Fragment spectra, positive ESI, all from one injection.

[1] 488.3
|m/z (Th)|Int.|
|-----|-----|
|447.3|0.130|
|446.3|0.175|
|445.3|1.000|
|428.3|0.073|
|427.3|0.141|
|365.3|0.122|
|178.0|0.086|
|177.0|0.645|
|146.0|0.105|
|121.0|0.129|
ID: Best ion formula, uncertain: C23H48NNaO6P+. This scan alone may not settle the call. Observed at 413 s.

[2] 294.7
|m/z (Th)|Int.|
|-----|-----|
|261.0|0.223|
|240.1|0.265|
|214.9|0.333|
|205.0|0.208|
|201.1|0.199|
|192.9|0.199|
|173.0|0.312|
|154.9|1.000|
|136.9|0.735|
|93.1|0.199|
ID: Likely inorganic or metal-containing ion. (p = 0.65). Observed at 412 s.

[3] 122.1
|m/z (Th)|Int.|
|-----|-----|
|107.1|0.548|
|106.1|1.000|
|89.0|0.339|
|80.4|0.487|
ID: Best ion formula, uncertain: C8H12N+. Observed at 444 s.

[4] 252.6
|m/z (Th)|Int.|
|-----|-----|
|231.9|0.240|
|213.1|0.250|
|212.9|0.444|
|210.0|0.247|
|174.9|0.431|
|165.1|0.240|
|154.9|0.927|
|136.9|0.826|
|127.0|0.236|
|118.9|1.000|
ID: Likely inorganic or metal-containing ion. (p = 0.65). Observed at 413 s.

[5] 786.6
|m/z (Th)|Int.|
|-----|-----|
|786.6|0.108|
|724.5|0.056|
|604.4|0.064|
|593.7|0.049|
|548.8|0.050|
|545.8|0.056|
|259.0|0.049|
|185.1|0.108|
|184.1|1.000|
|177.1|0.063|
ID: Best ion formula, uncertain: C44H85NO8P+. Class: Glycerophospholipids. (p = 0.75). Observed at 430 s.

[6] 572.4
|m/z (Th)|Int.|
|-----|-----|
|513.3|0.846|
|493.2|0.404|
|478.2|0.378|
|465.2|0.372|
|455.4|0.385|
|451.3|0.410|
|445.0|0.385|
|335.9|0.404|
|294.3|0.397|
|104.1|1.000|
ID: Best ion formula, uncertain: C28H56NNaO7P+. This ion alone may not settle the call. Observed at 418 s.

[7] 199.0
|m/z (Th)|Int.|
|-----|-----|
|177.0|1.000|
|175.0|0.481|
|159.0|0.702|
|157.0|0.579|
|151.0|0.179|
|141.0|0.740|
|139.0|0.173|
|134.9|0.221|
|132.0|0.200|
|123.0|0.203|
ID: Likely inorganic or metal-containing ion. (p = 0.80). Observed at 424 s.

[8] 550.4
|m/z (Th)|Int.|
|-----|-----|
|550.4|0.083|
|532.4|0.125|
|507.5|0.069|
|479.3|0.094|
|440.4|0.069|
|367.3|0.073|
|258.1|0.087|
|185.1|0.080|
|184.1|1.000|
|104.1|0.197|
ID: Likely the lipid LPC 20:1 (C28H56NO7P, [M+H]+). (p = 0.75). Observed at 417 s.

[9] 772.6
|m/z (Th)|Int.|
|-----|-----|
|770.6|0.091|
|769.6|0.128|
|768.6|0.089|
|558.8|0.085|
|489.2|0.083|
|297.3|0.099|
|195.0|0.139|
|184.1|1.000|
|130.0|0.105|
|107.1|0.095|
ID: Ion C44H87NO7P+, likely [M+H]+ of C44H86NO7P; structure open. Class: Glycerophospholipids. (p = 0.75). Observed at 423 s.

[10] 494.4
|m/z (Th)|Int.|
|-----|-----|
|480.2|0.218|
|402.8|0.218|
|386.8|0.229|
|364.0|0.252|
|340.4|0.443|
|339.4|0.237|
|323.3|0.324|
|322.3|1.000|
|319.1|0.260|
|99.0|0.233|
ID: Ion formula C25H53NO6P+; adduct and structure open. This scan alone may not settle the call. Observed at 454 s.

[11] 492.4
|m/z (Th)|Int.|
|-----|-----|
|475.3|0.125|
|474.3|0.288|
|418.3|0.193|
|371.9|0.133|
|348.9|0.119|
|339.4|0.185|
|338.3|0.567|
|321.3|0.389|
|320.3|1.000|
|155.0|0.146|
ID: Best ion formula, uncertain: C25H51NO6P+. This scan alone may not settle the call. Observed at 420 s.

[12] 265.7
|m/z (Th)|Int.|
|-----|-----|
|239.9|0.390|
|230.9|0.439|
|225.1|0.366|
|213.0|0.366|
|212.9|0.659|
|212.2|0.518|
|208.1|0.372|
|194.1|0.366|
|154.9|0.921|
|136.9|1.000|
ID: Likely inorganic or metal-containing ion. (p = 0.65). Observed at 420 s.

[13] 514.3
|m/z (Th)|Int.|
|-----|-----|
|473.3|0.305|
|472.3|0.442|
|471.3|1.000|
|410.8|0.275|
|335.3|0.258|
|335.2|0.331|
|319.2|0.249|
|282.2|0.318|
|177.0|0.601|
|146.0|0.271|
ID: Best ion formula, uncertain: C25H50NNaO6P+. This ion alone may not settle the call. Observed at 420 s.

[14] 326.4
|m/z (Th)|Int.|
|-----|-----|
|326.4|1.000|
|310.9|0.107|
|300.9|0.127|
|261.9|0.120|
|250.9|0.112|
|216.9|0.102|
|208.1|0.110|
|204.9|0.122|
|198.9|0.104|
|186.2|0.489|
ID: Best ion formula, uncertain: C22H48N+. This scan alone may not settle the call. Observed at 415 s.

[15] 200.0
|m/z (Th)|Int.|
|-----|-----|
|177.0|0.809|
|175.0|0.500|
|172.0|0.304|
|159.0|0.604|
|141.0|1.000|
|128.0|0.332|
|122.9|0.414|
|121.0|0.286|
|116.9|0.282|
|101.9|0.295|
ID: Likely inorganic or metal-containing ion. (p = 0.65). Observed at 433 s.

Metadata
Organism or sample type: Homo sapiens
Acquired on: maXis
Preparation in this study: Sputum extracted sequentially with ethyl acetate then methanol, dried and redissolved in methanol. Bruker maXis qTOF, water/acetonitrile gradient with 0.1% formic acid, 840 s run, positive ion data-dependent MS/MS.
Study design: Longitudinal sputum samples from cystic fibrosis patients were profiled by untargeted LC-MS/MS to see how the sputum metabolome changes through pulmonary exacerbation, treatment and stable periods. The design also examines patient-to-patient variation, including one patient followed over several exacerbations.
Material: sputum
Method: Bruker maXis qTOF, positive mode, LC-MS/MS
Extract: ethyl acetate then methanol
Clinical group: cystic fibrosis
Project: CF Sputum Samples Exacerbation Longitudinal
